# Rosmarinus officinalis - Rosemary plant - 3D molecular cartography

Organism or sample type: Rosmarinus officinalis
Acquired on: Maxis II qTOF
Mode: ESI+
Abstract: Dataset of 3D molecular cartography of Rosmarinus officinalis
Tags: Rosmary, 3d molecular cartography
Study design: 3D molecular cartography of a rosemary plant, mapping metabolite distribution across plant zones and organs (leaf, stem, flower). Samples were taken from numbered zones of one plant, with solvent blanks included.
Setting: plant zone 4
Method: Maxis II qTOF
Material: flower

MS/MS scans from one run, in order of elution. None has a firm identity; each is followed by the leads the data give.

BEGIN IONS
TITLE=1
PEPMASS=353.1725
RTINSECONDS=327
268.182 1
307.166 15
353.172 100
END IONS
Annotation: Best ion formula, uncertain: C20H26NaO4+. A better scan would help confirm this. (p = 0.69).
Peak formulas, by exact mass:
307.166: C19H24NaO2+ (CH2O2 lost)
353.172: precursor

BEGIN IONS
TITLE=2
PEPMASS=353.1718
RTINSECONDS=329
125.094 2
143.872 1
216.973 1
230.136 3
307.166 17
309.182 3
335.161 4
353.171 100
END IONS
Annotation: Best ion formula, uncertain: C20H26NaO4+. A better scan would help confirm this. (p = 0.67).
Peak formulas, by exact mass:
125.094: C6H14NaO+
307.166: C19H24NaO2+ (CH2O2 lost)
309.182: C19H26NaO2+ (CO2 lost)
335.161: C20H24NaO3+ (H2O lost)
353.171: precursor

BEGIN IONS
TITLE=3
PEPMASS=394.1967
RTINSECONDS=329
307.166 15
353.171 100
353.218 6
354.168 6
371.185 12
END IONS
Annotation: Candidate ion formulas, none certain: C19H28N3O6+ 0.11. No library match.

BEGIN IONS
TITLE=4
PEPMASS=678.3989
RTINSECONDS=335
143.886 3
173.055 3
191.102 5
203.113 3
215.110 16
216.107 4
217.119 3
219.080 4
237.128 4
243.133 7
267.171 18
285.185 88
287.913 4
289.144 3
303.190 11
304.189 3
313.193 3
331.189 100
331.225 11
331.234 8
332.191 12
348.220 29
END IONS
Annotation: Tentatively Carnosol, CC(C)c1cc2c(c(O)c1O)C13CCCC(C)(C)C1CC2OC3=O or a related isomer (C20H26O4, [2M+NH4]+). This ion alone may not settle the call. (p = 0.55).
Peak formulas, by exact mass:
237.128: C17H17O+
285.185: C19H25O2+
331.189: C20H27O4+
331.225: C21H31O3+

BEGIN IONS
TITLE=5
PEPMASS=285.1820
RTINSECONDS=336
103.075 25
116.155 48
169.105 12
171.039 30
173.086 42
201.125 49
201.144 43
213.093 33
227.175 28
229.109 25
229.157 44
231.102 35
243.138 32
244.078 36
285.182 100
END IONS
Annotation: The ion is C19H25O2+. A better scan would help confirm this.

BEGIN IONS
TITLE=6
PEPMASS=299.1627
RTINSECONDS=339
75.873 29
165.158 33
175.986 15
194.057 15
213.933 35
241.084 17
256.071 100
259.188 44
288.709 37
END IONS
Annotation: The ion is C19H23O3+. A better scan would help confirm this.

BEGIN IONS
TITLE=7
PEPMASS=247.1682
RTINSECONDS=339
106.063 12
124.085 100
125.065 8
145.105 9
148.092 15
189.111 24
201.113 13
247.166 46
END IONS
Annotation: The ion is C16H23O2+. A better scan would help confirm this. Much of the strong signal is not assigned to this ion.

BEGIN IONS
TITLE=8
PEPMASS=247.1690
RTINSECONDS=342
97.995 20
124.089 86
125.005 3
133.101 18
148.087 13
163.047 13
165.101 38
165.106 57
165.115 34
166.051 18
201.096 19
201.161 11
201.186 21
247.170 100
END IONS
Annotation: Best ion formula, uncertain: C16H23O2+.

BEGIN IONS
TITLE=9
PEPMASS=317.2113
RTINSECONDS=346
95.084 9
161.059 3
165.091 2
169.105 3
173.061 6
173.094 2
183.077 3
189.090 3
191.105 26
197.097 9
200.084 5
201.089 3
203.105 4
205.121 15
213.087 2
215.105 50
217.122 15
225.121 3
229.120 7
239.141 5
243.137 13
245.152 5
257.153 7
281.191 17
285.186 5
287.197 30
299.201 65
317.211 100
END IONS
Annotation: Best ion formula, uncertain: C20H29O3+. (p = 0.80).
Peak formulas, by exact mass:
95.084: C7H11+
173.061: C11H9O2+
191.105: C12H15O2+
201.089: C13H13O2+
203.105: C13H15O2+
205.121: C13H17O2+
215.105: C14H15O2+
217.122: C14H17O2+
229.120: C15H17O2+ (C5H12O lost)
239.141: C17H19O+ (C3H10O2 lost)
243.137: C16H19O2+ (C4H10O lost)
245.152: C16H21O2+ (C4H8O lost)
257.153: C17H21O2+ (C3H8O lost)
281.191: C20H25O+ (2 H2O lost)
285.186: C19H25O2+ (CH4O lost)
299.201: C20H27O2+ (H2O lost)
317.211: precursor

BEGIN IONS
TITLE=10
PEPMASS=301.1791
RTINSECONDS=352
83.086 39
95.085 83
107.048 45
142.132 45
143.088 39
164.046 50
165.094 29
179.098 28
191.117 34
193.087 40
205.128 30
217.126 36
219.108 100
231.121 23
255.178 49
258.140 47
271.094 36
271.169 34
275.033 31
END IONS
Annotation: Neutral losses: CH2O to 271.169. Small ions: 83.086 C6H11+. Formula: undetermined. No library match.

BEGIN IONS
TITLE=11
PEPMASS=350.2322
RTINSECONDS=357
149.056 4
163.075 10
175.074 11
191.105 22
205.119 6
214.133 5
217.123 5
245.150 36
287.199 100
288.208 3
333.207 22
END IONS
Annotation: [M+NH4]+ of C20H28O4, probably Carnosic acid, CC(C)c1cc2c(c(O)c1O)C1(C(=O)O)CCCC(C)(C)C1CC2. Class: Prenol lipids. (p = 0.72).
Chance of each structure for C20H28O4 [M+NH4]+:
Carnosic acid, CC(C)c1cc2c(c(O)c1O)C1(C(=O)O)CCCC(C)(C)C1CC2: 0.72
CC(C)c1cc(O)c2c(c1O)CCC1C(C)(C)CCCC21C(=O)O: 0.07
CC(C)c1cc2c(c(O)c1O)C1(OC=O)CCCC(C)(C)C1CC2: 0.05
not listed: 0.16
Peak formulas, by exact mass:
163.075: C10H11O2+
175.074: C11H11O2+
191.105: C12H15O2+
217.123: C14H17O2+
287.199: C19H27O2+ (CH5NO2 lost)
333.207: C20H29O4+ (NH3 lost)

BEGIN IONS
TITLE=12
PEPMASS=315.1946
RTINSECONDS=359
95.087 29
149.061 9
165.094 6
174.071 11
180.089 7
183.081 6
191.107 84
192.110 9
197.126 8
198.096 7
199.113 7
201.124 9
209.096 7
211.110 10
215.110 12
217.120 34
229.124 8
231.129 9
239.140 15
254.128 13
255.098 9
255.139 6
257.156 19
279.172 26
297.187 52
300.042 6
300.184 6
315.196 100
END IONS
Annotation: C20H27O3+; most likely C20H26O3 as [M+H]+. No structure assigned. (p = 0.70).
Peak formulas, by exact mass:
95.087: C7H11+
149.061: C9H9O2+
183.081: C13H11O+
191.107: C12H15O2+
211.110: C15H15O+
217.120: C14H17O2+ (C6H10O lost)
239.140: C17H19O+ (C3H8O2 lost)
255.139: C17H19O2+ (C3H8O lost)
279.172: C20H23O+ (2 H2O lost)
297.187: C20H25O2+ (H2O lost)
315.196: precursor

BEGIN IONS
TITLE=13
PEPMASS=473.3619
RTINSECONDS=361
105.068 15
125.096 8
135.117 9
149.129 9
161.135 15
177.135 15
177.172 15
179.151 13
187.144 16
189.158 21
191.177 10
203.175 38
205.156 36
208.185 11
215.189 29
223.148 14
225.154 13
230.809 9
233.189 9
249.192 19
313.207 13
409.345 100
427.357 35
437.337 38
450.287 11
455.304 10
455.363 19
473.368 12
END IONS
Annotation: The ion is C30H49O4+. Much of the strong signal is not assigned to this ion.

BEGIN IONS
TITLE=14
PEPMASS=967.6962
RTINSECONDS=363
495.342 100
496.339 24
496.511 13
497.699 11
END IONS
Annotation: Best ion formula, uncertain: C60H96NaO8+. A better scan would help confirm this. (p = 0.75)

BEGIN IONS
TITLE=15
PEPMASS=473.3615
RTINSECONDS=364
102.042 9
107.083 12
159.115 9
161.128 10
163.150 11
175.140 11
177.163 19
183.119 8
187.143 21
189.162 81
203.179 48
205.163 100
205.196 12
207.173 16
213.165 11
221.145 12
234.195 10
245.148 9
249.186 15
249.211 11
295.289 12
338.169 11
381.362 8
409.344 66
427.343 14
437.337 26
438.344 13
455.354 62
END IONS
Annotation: The ion is C30H49O4+. (p = 1.00).
Chance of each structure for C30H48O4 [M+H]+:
Echinocystic acid, CC1(C)CCC2(C(=O)O)C(O)CC3(C)C(=CCC4C5(C)CCC(O)C(C)(C)C5CCC43C)C2C1: 0.10
Maslinic acid, CC1(C)CCC2(C(=O)O)CCC3(C)C(=CCC4C5(C)CC(O)C(O)C(C)(C)C5CCC43C)C2C1: 0.06
24-hydroxyursolic acid, CC1CCC2(C(=O)O)CCC3(C)C(=CCC4C5(C)CCC(O)C(C)(CO)C5CCC43C)C2C1C: 0.05
not listed: 0.79
Peak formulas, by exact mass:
159.115: C12H15+
177.163: C13H21+
189.162: C14H21+
203.179: C15H23+
205.196: C15H25+
207.173: C14H23O+
249.186: C16H25O2+
409.344: C29H45O+ (CH2O2 + H2O lost)
437.337: C30H45O2+ (2 H2O lost)
455.354: C30H47O3+ (H2O lost)

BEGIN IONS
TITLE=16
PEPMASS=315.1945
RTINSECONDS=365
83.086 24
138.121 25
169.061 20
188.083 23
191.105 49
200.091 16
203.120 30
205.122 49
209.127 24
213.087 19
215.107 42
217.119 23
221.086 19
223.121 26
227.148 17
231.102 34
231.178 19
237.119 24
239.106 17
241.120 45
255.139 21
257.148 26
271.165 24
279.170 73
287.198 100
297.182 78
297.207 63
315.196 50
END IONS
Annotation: Best ion formula, uncertain: C20H27O3+.

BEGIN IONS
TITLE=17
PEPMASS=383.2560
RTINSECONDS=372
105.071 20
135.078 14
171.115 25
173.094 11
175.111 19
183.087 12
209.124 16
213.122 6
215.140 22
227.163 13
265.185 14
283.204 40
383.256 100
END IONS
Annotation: Best ion formula, uncertain: C25H35O3+. This ion alone may not settle the call.

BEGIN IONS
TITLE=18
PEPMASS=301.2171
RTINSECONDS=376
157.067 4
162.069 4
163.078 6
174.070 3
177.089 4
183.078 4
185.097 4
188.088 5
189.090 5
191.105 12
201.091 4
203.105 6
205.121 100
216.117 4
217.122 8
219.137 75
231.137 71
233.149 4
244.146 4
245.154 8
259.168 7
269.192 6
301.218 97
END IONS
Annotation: Best ion formula, uncertain: C20H29O2+. (p = 0.73).
Peak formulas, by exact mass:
185.097: C13H13O+
189.090: C12H13O2+
191.105: C12H15O2+
203.105: C13H15O2+ (C7H14 lost)
205.121: C13H17O2+ (C7H12 lost)
217.122: C14H17O2+ (C6H12 lost)
219.137: C14H19O2+ (C6H10 lost)
231.137: C15H19O2+ (C5H10 lost)
245.154: C16H21O2+ (C4H8 lost)
259.168: C17H23O2+ (C3H6 lost)
269.192: C19H25O+ (CH4O lost)
301.218: precursor

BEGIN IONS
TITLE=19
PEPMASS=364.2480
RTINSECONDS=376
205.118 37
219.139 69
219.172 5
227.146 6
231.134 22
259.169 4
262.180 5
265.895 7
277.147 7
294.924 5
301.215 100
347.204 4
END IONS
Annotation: Tentatively COc1c(C(C)C)cc2c(c1O)C1(C(=O)O)CCCC(C)(C)C1CC2 or a related isomer (C21H30O4, [M+NH4]+). (p = 0.68).
Chance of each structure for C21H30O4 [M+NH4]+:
COC(=O)C12CCCC(C)(C)C1CCc1cc(C(C)C)c(O)c(O)c12: 0.23
COc1c(C(C)C)cc2c(c1O)C1(C(=O)O)CCCC(C)(C)C1CC2: 0.16
COc1c(O)c(C(C)C)cc2c1C1(C(=O)O)CCCC(C)(C)C1CC2: 0.13
12-Hydroxy-11-methoxy-8,11,13-abietatrien-20-oic acid, CCCc1cc2c(c(OC)c1O)C1(C(=O)O)CCCC(C)(C)C1CC2: 0.10
CC(C)c1cc2c(c(O)c1O)C1(C(=O)O)CCCC(C)(C)C1(C)CC2: 0.08
not listed: 0.30
Peak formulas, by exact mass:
219.139: C14H19O2+
219.172: C15H23O+
262.180: C16H24NO2+
301.215: C20H29O2+ (CH5NO2 lost)
